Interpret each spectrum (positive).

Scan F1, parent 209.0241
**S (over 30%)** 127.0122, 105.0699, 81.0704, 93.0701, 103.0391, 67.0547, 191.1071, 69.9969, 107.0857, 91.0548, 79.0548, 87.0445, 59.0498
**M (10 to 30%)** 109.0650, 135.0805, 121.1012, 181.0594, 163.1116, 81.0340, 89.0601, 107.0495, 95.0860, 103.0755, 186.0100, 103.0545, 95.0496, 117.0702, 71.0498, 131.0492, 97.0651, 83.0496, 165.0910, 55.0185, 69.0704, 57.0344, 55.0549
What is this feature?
Ion C8H10NaO3S+, likely [M+Na]+ of C8H10O3S; structure open. Class: Benzene and substituted derivatives. Another ion of the same compound would help confirm this. Retention 2.1 min.
Peak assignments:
- 55.0185: C3H3O+ (C5H7NaO2S lost)
- 55.0549: C4H7+ (C4H3NaO3S lost)
- 57.0344: C3H5O+ (C5H5NaO2S lost)
- 59.0498: C3H7O+ (C5H3NaO2S lost)
- 67.0547: C5H7+ (C3H3NaO3S lost)
- 69.0704: C5H9+ (C3HNaO3S lost)
- 71.0498: C4H7O+ (C4H3NaO2S lost)
- 79.0548: C6H7+ (C2H3NaO3S lost)
- 81.0340: C5H5O+ (C3H5NaO2S lost)
- 81.0704: C6H9+ (C2HNaO3S lost)
- 83.0496: C5H7O+ (C3H3NaO2S lost)
- 87.0445: C4H7O2+ (C4H3NaOS lost)
- 89.0601: C4H9O2+ (C4HNaOS lost)
- 91.0548: C7H7+ (CH3NaO3S lost)
- 93.0701: C7H9+ (CHNaO3S lost)
- 95.0496: C6H7O+ (C2H3NaO2S lost)
- 97.0651: C6H9O+ (C2HNaO2S lost)
- 103.0391: C4H7O3+ (C4H3NaS lost)
- 103.0545: C8H7+ (H3NaO3S lost)
- 105.0699: C8H9+ (HNaO3S lost)
- 107.0495: C7H7O+ (CH3NaO2S lost)
- 109.0650: C7H9O+ (CHNaO2S lost)

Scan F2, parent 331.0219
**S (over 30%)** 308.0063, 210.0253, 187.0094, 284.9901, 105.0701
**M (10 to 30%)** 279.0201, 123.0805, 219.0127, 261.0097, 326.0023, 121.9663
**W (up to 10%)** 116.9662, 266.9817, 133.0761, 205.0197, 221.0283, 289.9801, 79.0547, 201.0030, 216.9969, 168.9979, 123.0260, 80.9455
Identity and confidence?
Fragments with one fitting formula: 123.0805 C8H11O+, 105.0701 C8H9+, 79.0547 C6H7+. Retention 2.1 min.

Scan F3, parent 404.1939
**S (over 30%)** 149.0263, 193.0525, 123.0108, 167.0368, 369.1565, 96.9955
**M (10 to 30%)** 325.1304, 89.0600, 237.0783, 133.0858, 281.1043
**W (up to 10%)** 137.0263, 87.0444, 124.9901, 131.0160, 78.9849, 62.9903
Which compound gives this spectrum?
Fragments with one fitting formula: 89.0600 C4H9O2+, 87.0444 C4H7O2+. Commonly read as 89.0600 (polyethylene glycol unit), though other structures fit. Retention 2.1 min.

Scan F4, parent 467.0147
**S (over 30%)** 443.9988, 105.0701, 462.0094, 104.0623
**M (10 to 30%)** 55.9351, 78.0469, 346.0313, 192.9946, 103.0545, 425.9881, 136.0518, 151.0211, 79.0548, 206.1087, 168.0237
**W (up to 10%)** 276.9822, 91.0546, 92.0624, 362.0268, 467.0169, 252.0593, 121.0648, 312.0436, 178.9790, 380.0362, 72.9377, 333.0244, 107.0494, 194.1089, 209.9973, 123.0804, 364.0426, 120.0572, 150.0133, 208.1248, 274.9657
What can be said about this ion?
Likely iron adduct ion: FeC17H17NO11+. Retention 2.1 min.

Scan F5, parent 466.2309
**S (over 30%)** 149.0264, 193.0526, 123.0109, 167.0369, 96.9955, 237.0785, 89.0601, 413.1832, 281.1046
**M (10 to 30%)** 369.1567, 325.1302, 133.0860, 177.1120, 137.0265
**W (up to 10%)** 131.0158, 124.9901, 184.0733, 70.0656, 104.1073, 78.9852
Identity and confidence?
Fragments with one fitting formula: 89.0601 C4H9O2+. Commonly read as 89.0601 (polyethylene glycol unit), though other structures fit. Retention 2.1 min.

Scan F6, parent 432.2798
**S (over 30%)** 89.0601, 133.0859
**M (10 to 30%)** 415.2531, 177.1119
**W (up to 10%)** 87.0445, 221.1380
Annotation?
Likely Nonaethylene glycol, OCCOCCOCCOCCOCCOCCOCCOCCOCCO (C18H38O10, [M+NH4]+). Class: Organooxygen compounds. Retention 2.1 min.
Structure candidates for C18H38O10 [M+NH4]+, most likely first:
- 0.88 Nonaethylene glycol, OCCOCCOCCOCCOCCOCCOCCOCCOCCO
- 0.12 not listed
Peak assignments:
- 87.0445: C4H7O2+
- 89.0601: C4H9O2+
- 221.1380: C10H21O5+
- 415.2531: C18H39O10+ (NH3 lost)

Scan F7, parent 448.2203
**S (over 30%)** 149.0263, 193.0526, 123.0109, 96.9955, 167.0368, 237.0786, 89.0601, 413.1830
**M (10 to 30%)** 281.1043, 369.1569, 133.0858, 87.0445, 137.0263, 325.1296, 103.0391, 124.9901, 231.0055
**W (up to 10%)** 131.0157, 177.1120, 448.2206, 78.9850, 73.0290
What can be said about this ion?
Fragments with one fitting formula: 103.0391 C4H7O3+, 89.0601 C4H9O2+, 87.0445 C4H7O2+. Commonly read as 89.0601 (polyethylene glycol unit), though other structures fit. Retention 2.1 min.

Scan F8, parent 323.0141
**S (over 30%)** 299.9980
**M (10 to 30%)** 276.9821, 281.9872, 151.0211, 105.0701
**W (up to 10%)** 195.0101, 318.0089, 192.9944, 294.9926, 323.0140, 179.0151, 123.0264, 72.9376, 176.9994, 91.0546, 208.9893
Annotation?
Likely iron adduct ion: FeC12H15N2O3S+. Retention 2.1 min.

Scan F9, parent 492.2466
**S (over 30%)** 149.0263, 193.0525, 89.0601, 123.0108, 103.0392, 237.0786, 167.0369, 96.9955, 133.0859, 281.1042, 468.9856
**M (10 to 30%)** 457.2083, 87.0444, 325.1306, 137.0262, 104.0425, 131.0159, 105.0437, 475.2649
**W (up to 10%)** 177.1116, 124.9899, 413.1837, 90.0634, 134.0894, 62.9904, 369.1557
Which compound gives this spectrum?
Fragments with one fitting formula: 103.0392 C4H7O3+, 89.0601 C4H9O2+, 87.0444 C4H7O2+. Commonly read as 89.0601 (polyethylene glycol unit), though other structures fit. Retention 2.2 min.

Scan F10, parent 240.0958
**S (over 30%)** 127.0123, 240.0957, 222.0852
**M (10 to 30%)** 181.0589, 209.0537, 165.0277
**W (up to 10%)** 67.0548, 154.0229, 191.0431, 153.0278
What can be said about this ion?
Best ion formula, uncertain: C13H17ClNO+. What was isolated is the M+2 isotope of that ion. Retention 2.2 min.

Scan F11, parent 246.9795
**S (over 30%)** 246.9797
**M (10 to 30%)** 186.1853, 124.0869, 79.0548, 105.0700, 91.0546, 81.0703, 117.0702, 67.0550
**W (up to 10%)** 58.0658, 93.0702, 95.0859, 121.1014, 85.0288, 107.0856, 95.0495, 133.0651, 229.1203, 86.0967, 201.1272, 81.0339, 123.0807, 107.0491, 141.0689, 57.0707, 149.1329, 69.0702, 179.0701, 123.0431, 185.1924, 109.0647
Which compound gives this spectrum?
No annotation. Retention 2.2 min.

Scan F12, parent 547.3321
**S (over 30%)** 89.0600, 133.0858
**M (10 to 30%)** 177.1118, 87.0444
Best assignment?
Likely dodecaethylene glycol, OCCOCCOCCOCCOCCOCCOCCOCCOCCOCCOCCOCCO or a close isomer (C24H50O13, [M+H]+). Class: Organooxygen compounds. Retention 2.2 min.
Structure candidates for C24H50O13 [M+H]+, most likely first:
- 0.42 dodecaethylene glycol, OCCOCCOCCOCCOCCOCCOCCOCCOCCOCCOCCOCCO
- 0.58 not listed
Peak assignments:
- 87.0444: C4H7O2+
- 89.0600: C4H9O2+

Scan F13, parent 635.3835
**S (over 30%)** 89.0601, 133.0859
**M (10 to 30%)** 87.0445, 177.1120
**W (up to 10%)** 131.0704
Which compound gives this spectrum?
Likely HO-PEG14-OH, OCCOCCOCCOCCOCCOCCOCCOCCOCCOCCOCCOCCOCCOCCO (C28H58O15, [M+H]+). Class: Organooxygen compounds. Retention 2.2 min.
Structure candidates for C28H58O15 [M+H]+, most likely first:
- 0.83 HO-PEG14-OH, OCCOCCOCCOCCOCCOCCOCCOCCOCCOCCOCCOCCOCCOCCO
- 0.17 not listed
Peak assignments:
- 87.0445: C4H7O2+
- 89.0601: C4H9O2+
- 131.0704: C6H11O3+

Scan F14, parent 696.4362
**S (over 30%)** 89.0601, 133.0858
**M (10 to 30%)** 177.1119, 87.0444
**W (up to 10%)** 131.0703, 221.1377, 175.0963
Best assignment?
Likely HO-PEG15-OH, OCCOCCOCCOCCOCCOCCOCCOCCOCCOCCOCCOCCOCCOCCOCCO (C30H62O16, [M+NH4]+). Class: Organooxygen compounds. Retention 2.3 min.
Structure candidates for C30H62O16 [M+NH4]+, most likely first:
- 0.89 HO-PEG15-OH, OCCOCCOCCOCCOCCOCCOCCOCCOCCOCCOCCOCCOCCOCCOCCO
- 0.11 not listed
Peak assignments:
- 87.0444: C4H7O2+
- 89.0601: C4H9O2+
- 131.0703: C6H11O3+
- 175.0963: C8H15O4+
- 221.1377: C10H21O5+

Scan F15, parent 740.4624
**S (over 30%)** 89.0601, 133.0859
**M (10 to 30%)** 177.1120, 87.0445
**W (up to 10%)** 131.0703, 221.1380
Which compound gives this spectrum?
Likely HO-PEG16-OH, OCCOCCOCCOCCOCCOCCOCCOCCOCCOCCOCCOCCOCCOCCOCCOCCO (C32H66O17, [M+NH4]+). Class: Organooxygen compounds. Retention 2.3 min.
Structure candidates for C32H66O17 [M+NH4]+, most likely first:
- 0.84 HO-PEG16-OH, OCCOCCOCCOCCOCCOCCOCCOCCOCCOCCOCCOCCOCCOCCOCCOCCO
- 0.16 not listed
Peak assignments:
- 87.0445: C4H7O2+
- 89.0601: C4H9O2+
- 131.0703: C6H11O3+
- 221.1380: C10H21O5+

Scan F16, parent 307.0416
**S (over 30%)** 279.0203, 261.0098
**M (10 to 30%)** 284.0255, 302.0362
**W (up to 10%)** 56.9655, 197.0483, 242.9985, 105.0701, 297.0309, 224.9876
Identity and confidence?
Likely metal adduct ion. Retention 2.3 min.

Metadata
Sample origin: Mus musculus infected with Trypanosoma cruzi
Acquired on: q-exactive plus
Sample: material: left ventricle, outer wall; treatment: Trypanosoma cruzi infection; health: chronic Chagas disease
Data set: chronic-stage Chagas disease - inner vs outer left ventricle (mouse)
